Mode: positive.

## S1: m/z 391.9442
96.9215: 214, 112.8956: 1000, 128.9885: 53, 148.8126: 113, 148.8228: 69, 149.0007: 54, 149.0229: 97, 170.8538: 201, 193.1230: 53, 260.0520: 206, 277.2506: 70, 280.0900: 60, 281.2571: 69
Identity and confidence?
Reads as inorganic or metal-containing ion. RT 126 s.

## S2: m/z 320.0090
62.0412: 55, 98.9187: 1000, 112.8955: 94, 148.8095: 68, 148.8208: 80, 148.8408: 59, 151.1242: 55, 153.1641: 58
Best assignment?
Reads as inorganic or metal-containing ion. RT 109 s.

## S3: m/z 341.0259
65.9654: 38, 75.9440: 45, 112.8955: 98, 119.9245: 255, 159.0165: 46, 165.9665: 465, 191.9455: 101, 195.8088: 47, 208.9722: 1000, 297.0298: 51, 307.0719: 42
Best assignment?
Reads as inorganic or metal-containing ion. RT 90 s.

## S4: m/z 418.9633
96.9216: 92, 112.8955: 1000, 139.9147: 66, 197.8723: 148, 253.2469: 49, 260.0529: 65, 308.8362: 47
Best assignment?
Reads as inorganic or metal-containing ion. RT 114 s.

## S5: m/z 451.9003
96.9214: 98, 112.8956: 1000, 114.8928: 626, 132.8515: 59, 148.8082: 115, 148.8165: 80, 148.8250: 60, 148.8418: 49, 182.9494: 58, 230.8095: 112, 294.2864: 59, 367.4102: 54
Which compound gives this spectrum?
Reads as inorganic or metal-containing ion. RT 145 s.

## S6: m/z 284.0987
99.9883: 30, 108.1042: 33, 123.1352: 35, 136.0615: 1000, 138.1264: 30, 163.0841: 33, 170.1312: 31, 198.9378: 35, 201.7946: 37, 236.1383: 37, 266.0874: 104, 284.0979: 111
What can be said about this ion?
Tentative composition C10H14N5O5+. RT 71 s.
Candidates for C10H13N5O5 [M+H]+, with the chance of each: 0.13 2-(6-aminopurin-9-yl)-5-(dihydroxymethyl)oxolane-3,4-diol, Nc1ncnc2c1ncn2C1OC(C(O)O)C(O)C1O; 0.05 2-(6-aminopurin-9-yl)-5-(hydroperoxymethyl)oxolane-3,4-diol, Nc1ncnc2c1ncn2C1OC(COO)C(O)C1O; 0.03 Nc1ncnc2c1ncn2C1OC(CO)C(O)C1OO; 0.79 other

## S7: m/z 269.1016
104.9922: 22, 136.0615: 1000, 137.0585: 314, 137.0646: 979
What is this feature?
Losses from the precursor: C5H8O4 to 137.0585. Fragments with one fitting formula: 136.0615 C5H6N5+. Possible markers: 136.0615 (protonated adenine). No formula scored well. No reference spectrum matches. RT 68 s.

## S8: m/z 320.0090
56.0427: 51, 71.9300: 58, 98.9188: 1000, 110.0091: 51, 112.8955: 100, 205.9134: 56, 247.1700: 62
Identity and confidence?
Reads as inorganic or metal-containing ion. RT 136 s.

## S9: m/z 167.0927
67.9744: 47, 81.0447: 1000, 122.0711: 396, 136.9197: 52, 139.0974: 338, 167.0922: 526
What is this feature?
Tentatively 4-amino-5-formamidomethyl-2-methylpyrimidine, Cc1ncc(CNC=O)c(N)n1 (C7H10N4O, [M+H]+). RT 92 s.
Candidates for C7H10N4O [M+H]+, with the chance of each: 0.65 4-amino-5-formamidomethyl-2-methylpyrimidine, Cc1ncc(CNC=O)c(N)n1; 0.35 other
Peak assignments: 81.0447 = C4H5N2+; 122.0711 = C6H8N3+; 139.0974 = C6H11N4+; 167.0922 = C7H11N4O+ (precursor)

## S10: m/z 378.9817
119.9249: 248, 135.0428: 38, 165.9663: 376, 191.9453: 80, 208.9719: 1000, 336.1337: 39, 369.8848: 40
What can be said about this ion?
Reads as inorganic or metal-containing ion. RT 91 s.

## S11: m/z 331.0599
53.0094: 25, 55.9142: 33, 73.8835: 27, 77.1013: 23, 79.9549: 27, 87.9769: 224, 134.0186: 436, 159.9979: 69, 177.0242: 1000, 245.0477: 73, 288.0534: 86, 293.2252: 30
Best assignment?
Formula candidates: C12H15N2O7S+ 0.36. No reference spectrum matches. RT 91 s.

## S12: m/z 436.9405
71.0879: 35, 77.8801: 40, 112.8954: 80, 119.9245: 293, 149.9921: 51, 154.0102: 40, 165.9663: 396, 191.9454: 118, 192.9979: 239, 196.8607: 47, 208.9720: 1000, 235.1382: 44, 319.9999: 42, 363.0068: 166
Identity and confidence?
Reads as inorganic or metal-containing ion. RT 91 s.

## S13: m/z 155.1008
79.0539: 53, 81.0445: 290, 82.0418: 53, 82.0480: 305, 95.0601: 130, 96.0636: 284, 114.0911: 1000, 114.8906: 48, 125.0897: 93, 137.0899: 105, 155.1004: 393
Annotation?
C7H12N3O+; most likely C7H11N3O as [M+H]+. No structure assigned. The selected precursor is its M+1 isotope peak. RT 82 s.

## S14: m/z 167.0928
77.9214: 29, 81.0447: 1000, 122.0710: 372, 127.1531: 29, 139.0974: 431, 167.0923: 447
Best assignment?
Tentatively 4-amino-5-formamidomethyl-2-methylpyrimidine, Cc1ncc(CNC=O)c(N)n1 (C7H10N4O, [M+H]+). RT 167 s.
Candidates for C7H10N4O [M+H]+, with the chance of each: 0.66 4-amino-5-formamidomethyl-2-methylpyrimidine, Cc1ncc(CNC=O)c(N)n1; 0.34 other
Peak assignments: 81.0447 = C4H5N2+; 122.0710 = C6H8N3+; 139.0974 = C6H11N4+; 167.0923 = C7H11N4O+ (precursor)

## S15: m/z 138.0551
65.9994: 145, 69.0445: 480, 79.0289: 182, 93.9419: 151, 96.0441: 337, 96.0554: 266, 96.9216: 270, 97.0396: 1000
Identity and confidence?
The ion is C7H8NO2+. Possibly formed in the source. RT 152 s.

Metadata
Mass spectrometer: Thermo Fusion
Run type: standard
Method: positive ion mode
Material: metabolite standards
Project: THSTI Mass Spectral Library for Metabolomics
